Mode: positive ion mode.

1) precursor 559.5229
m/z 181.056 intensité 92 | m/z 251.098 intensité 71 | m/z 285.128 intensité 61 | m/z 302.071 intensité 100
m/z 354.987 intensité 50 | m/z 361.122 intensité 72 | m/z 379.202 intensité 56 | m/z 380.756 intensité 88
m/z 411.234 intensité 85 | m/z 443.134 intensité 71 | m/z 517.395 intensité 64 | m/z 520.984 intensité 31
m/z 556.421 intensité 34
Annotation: Ion formula probably C34H68N2NaO2+. This ion alone may not settle the call. Eluted at 9.4 min.

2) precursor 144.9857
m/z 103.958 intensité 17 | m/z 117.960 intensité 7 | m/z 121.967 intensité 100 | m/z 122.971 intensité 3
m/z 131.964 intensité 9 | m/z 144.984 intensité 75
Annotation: Ion formula probably C5H2N2NaS+. Some main peaks are unassigned, so the spectrum may be mixed. Eluted at 9.4 min.

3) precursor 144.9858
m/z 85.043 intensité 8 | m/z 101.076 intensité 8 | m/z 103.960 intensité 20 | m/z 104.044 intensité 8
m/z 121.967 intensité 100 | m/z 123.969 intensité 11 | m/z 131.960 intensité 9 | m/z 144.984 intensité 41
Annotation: Ion formula probably C5H2N2NaS+. This scan alone may not settle the call. Some main peaks are unassigned, so the spectrum may be mixed. Eluted at 9.5 min.

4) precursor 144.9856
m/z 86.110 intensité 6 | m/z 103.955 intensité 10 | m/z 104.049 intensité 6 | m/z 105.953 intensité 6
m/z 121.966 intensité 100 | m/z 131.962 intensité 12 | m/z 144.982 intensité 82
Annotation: Ion formula probably C5H2N2NaS+. Some main peaks are unassigned, so the spectrum may be mixed. Eluted at 9.5 min.

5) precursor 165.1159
m/z 81.043 intensité 22 | m/z 107.066 intensité 19 | m/z 121.098 intensité 5 | m/z 124.093 intensité 14
m/z 125.084 intensité 20 <C5H9N4+ (loss of C3H4)> | m/z 147.093 intensité 18 | m/z 148.088 intensité 46 <C8H10N3+ (loss of NH3)> | m/z 149.084 intensité 14 <C7H9N4+ (loss of CH4)>
m/z 165.114 intensité 100 <precursor>
Annotation: Ion formula probably C8H13N4+. This scan alone may not settle the call. Eluted at 10.0 min.

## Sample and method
Source: Homo sapiens
MS platform: maXis
Study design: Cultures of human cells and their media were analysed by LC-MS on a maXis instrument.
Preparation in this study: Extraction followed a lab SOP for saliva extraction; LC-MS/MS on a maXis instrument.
Run details: material: cell culture; method: maXis
Project: Human cell cultures
